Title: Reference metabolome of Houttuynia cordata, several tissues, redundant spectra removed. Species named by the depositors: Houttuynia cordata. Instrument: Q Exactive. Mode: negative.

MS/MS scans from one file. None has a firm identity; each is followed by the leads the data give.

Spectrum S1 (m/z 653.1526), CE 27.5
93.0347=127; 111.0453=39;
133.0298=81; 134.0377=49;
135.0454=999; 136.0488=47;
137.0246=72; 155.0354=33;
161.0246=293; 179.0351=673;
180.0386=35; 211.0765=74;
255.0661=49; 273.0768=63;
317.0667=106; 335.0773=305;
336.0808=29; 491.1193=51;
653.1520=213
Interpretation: Likely formula C32H30O15 ([M-H]-, ion C32H29O15-). Confidence 0.78.
Peaks:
- 93.0347: C6H5O-
- 133.0298: C8H5O2-
- 135.0454: C8H7O2-
- 137.0246: C7H5O3-
- 161.0246: C9H5O3-
- 179.0351: C9H7O4-
- 211.0765: C14H11O2-
- 255.0661: C15H11O4-
- 273.0768: C15H13O5-
- 317.0667: C16H13O7-
- 335.0773: C16H15O8-
- 491.1193: C23H23O12-
- 653.1520: C32H29O15- (precursor)

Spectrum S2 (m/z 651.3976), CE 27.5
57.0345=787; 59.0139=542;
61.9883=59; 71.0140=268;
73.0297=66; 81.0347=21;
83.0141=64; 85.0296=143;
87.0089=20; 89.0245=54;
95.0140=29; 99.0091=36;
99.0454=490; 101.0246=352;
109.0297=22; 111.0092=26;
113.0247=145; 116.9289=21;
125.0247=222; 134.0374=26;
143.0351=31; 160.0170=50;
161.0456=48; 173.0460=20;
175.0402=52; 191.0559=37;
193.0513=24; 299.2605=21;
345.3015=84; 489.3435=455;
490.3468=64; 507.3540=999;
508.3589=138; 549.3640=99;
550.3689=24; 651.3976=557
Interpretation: By mass alone: 125.0247 C6H5O3-, 113.0247 C5H5O3-, 101.0246 C4H5O3-, 99.0454 C5H7O2-, 89.0245 C3H5O3-, 85.0296 C4H5O2-, 83.0141 C4H3O2-, 73.0297 C3H5O2-, 71.0140 C3H3O2-, 59.0139 C2H3O2-, 57.0345 C3H5O-. Formula candidates: C33H55N4O9- 0.24. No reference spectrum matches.

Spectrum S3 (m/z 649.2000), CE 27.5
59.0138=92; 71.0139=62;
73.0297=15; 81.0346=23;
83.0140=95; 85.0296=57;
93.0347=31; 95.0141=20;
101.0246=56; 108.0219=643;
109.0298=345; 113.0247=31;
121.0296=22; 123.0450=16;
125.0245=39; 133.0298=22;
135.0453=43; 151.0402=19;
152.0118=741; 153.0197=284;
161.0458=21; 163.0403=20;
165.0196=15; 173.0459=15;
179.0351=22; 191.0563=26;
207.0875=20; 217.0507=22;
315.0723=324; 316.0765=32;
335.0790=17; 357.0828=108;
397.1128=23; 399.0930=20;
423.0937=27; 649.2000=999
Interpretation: Formula candidates: C27H37O18- 0.70; C26H38N2O15P- 0.09. Top candidate: [M-H]- of C27H38O18. Under C27H37O18-: assigned ions: 357.0828 C15H17O10-, 315.0723 C13H15O9-, 153.0197 C7H5O4-, 135.0453 C8H7O2-, 125.0245 C6H5O3-, 113.0247 C5H5O3-, 109.0298 C6H5O2-, 101.0246 C4H5O3-, 93.0347 C6H5O-, 85.0296 C4H5O2-, 83.0140 C4H3O2-, 71.0139 C3H3O2-, 59.0138 C2H3O2-. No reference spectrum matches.
